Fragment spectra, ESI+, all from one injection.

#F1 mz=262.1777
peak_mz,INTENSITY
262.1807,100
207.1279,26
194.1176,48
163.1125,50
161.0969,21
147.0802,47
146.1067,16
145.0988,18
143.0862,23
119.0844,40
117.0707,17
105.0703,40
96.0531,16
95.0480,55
Fragments: 194.1176 C11H16NO2+, 163.1125 C11H15O+, 147.0802 C10H11O+, 95.0480 C6H7O+. Tentative composition C16H24NO2+. (p = 0.55). RT 5.3 min.

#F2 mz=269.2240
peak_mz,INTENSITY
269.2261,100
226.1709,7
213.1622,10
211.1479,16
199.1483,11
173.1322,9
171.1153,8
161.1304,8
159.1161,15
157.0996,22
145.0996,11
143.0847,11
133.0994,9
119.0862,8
Fragments: 211.1479 C16H19+, 157.0996 C12H13+. Tentative composition C20H29+. (p = 0.66). RT 6.4 min.

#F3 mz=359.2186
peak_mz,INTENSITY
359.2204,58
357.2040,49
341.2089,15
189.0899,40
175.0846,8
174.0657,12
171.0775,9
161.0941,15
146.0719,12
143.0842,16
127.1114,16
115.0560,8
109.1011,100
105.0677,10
Likely formula C22H30O4 ([M+H]+, ion C22H31O4+). (p = 0.81). RT 4.6 min.
Ranked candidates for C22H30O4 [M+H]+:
  CC(C=CC=C(C)C(=O)CC12OC1(C)CC(O)CC2(C)C)=CC=CC=O (in silico) (11%)
  not listed (89%)

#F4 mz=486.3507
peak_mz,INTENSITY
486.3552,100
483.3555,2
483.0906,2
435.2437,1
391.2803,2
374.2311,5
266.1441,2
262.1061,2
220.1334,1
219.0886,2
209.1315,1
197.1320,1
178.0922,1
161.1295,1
Tentative composition C28H49NNaO4+. This ion alone may not settle the call. (p = 0.79). RT 11.5 min.

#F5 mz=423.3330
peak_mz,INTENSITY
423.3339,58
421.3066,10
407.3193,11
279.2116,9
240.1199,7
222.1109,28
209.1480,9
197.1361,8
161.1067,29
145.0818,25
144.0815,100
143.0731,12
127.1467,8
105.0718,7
Assigned ions: 279.2116 C21H27+, 161.1067 C10H13N2+, 144.0815 C10H10N+. Probably FA 18:2 amide of tryptamine, C28H42N2O, as [M+H]+. (p = 0.72). RT 10.1 min.

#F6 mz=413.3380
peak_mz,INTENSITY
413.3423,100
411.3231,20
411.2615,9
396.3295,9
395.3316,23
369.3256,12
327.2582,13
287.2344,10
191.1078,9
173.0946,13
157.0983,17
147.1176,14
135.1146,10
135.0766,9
Fragment formulas: 395.3316 C28H43O+, 287.2344 C20H31O+, 173.0946 C12H13O+, 147.1176 C11H15+. Tentative composition C28H45O2+. RT 10.5 min.

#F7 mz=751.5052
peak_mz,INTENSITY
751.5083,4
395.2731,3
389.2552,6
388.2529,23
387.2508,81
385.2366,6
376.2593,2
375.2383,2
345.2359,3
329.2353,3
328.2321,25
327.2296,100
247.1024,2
Tentative composition C44H72NaO8+. (p = 0.85). RT 5.9 min.

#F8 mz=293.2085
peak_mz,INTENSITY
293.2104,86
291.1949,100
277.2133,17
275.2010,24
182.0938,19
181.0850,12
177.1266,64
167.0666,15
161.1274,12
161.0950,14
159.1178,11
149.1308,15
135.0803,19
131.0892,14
Peaks explained: 275.2010 C18H27O2+, 181.0850 C10H13O3+, 177.1266 C12H17O+, 161.0950 C11H13O+, 149.1308 C11H17+, 135.0803 C9H11O+. Tentative composition C18H29O3+. (p = 0.53). RT 6.0 min.

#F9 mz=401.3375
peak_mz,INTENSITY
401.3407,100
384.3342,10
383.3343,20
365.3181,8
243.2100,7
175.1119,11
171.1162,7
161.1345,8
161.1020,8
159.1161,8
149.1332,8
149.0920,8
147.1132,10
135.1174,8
Peaks explained: 383.3343 C27H43O+, 365.3181 C27H41+, 175.1119 C12H15O+, 161.1345 C12H17+, 159.1161 C12H15+, 135.1174 C10H15+. Tentative composition C27H45O2+. (p = 0.84). RT 10.9 min.
Ranked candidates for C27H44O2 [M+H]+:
  7-Oxocholesterol, CC(C)CCCC(C)C1CCC2C3C(=O)C=C4CC(O)CCC4(C)C3CCC12C (16%)
  alfacalcidol, C=C1C(=CC=C2CCCC3(C)C2CCC3C(C)CCCC(C)C)CC(O)CC1O (9%)
  7-Dehydrocholesterol 5,6-oxide, CC(C)CCCC(C)C1CCC2C3=CC4OC45CC(O)CCC5(C)C3CCC21C (3%)
  not listed (72%)

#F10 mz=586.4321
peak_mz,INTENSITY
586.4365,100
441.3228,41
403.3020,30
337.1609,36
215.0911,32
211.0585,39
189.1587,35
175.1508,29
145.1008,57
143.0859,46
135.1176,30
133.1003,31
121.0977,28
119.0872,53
Tentative composition C32H60NO8+. This ion alone may not settle the call. (p = 0.60). RT 11.9 min.

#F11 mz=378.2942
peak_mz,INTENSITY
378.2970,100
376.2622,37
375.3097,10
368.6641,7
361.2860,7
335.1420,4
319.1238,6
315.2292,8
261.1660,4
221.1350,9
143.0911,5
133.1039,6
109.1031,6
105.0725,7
Tentative composition C21H41NNaO3+. This ion alone may not settle the call. RT 9.0 min.

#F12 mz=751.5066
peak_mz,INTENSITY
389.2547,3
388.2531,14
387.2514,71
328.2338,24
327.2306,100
Tentative composition C44H72NaO8+. (p = 0.85). RT 6.2 min.

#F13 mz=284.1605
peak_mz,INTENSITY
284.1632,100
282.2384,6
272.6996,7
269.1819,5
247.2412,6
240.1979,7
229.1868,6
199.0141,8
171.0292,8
Tentative composition C16H23NNaO2+. This ion alone may not settle the call. RT 5.1 min.

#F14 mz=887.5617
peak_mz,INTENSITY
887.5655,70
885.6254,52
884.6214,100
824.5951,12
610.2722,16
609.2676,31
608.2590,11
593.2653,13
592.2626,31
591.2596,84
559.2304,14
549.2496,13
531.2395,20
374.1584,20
Tentative composition C55H73N4O6+. What was isolated is the M+2 isotope of that ion. (p = 0.56). RT 13.7 min.

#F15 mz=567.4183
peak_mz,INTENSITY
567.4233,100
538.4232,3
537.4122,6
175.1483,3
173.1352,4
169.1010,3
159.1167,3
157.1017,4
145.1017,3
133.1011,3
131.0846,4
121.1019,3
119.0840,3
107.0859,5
Peaks explained: 537.4122 C39H53O+, 175.1483 C13H19+, 157.1017 C12H13+, 133.1011 C10H13+, 131.0846 C10H11+, 107.0859 C8H11+. Tentative composition C40H55O2+. Likely class: Prenol lipids. (p = 0.89). RT 9.8 min.

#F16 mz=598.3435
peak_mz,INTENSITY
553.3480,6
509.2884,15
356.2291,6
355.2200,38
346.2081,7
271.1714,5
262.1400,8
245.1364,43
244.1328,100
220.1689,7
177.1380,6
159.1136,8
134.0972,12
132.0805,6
Fragment formulas: 509.2884 C31H41O6+, 355.2200 C18H31N2O5+, 244.1328 C15H18NO2+, 134.0972 C9H12N+. Likely formula C33H47N3O7 ([M+H]+, ion C33H48N3O7+). Likely class: Peptidomimetics. (p = 0.86). RT 6.9 min.
Ranked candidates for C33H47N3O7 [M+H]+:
  Yanucamide A, C#CCCCC1OC(=O)CCNC(=O)C(Cc2ccccc2)N(C)C(=O)C(C(C)C)OC(=O)C(C(C)C)NC(=O)C1(C)C (50%)
  not listed (50%)

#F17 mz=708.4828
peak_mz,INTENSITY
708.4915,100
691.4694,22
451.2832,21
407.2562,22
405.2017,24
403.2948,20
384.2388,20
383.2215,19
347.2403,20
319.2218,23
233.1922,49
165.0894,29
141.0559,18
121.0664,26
Tentative composition C36H70NO12+. A better scan would help confirm this. (p = 0.87). RT 6.7 min.

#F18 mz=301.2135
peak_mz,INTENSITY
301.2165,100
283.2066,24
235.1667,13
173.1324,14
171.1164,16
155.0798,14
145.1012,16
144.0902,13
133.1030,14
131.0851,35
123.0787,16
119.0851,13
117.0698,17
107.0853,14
Assigned ions: 283.2066 C20H27O+, 131.0851 C10H11+. Tentative composition C20H29O2+. (p = 0.84). RT 5.4 min.

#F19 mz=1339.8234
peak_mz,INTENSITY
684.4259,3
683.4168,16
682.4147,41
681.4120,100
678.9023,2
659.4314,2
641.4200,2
The ion is C84H116NaO12+. Some main peaks are unassigned, so the spectrum may be mixed. RT 10.4 min.

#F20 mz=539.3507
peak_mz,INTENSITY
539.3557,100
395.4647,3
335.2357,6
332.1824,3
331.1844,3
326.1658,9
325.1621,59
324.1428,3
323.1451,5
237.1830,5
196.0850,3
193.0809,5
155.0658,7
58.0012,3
Assigned ions: 325.1621 C15H26NaO6+, 323.1451 C15H24NaO6+. Tentative composition C28H52NaO8+. (p = 0.66). RT 5.5 min.

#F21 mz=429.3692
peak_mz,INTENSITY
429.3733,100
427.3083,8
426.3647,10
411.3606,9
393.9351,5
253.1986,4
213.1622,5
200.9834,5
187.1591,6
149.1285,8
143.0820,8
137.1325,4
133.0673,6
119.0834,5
Tentative composition C29H49O2+. A better scan would help confirm this. RT 11.8 min.

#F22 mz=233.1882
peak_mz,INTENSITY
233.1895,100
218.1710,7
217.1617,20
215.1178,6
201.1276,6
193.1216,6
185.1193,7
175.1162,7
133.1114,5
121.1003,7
Tentative composition C16H25O+. A better scan would help confirm this. RT 7.9 min.

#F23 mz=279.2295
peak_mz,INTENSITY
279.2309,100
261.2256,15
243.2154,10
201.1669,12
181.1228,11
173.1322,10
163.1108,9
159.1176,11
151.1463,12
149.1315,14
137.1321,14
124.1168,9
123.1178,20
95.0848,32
Main product ions: 123.1178 C9H15+, 95.0848 C7H11+. Tentative composition C18H31O2+. RT 6.7 min.

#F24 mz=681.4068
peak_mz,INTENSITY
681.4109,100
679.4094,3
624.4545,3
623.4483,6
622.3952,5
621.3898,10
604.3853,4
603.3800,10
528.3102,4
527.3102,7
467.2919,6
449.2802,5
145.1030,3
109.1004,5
Tentative composition C42H58NaO6+. This spectrum alone may not be enough to confirm it. (p = 0.53). RT 9.7 min.
Ranked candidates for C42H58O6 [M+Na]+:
  Fucoxanthin, CC(=O)OC1CC(C)(C)C(=C=CC(C)=CC=CC(C)=CC=CC=C(C)C=CC=C(C)C(=O)CC23OC2(C)CC(O)CC3(C)C)C(C)(O)C1 (31%)
  CC(=O)OC1CC(C)(C)C(=CCC(C)=CC=CC(C)=CC=CC=C(C)C=CC=C(C)C(=O)CC23OC2(C)CC(O)C2CC23C)C(C)(O)C1 (3%)
  not listed (66%)

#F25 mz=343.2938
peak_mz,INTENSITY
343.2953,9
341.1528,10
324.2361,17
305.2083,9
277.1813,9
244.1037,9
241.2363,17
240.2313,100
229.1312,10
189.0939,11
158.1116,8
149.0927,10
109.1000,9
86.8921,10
Fragment formulas: 240.2313 C15H30NO+, 149.0927 C5H13N2O3+, 109.1000 C8H13+. Tentative composition C19H39N2O3+. (p = 0.68). RT 4.4 min.

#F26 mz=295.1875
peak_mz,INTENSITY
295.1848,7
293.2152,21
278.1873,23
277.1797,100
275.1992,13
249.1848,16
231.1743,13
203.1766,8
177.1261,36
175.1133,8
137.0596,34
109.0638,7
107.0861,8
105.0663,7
Fragments: 277.1797 C17H25O3+, 249.1848 C16H25O2+, 177.1261 C12H17O+, 137.0596 C8H9O2+. Tentative composition C17H27O4+. (p = 0.80). RT 5.5 min.

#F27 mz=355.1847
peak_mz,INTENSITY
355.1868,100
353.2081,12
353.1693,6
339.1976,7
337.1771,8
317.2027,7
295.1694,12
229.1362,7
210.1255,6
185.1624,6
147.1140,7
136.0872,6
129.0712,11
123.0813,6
Likely formula C20H28O4 ([M+Na]+, ion C20H28NaO4+). This ion alone may not settle the call. (p = 0.79). RT 4.9 min.

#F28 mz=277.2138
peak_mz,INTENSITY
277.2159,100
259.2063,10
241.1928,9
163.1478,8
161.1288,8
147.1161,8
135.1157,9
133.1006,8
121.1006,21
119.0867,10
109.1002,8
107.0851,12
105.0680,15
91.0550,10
Main product ions: 259.2063 C18H27O+, 121.1006 C9H13+, 119.0867 C9H11+, 107.0851 C8H11+, 105.0680 C8H9+, 91.0550 C7H7+. Tentative composition C18H29O2+. (p = 0.85). RT 8.4 min.

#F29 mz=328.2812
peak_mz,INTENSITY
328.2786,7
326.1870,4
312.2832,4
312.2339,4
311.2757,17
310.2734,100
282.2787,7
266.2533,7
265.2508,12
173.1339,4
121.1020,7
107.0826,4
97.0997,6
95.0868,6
Likely formula C19H37NO3 ([M+H]+, ion C19H38NO3+). (p = 0.77). RT 6.4 min.

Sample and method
Organism or sample type: Cyanobacteria
Mass spectrometer: maXis
Preparation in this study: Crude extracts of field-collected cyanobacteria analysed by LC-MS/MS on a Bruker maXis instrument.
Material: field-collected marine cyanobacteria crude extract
Method: maXis LC-MS/MS
Project: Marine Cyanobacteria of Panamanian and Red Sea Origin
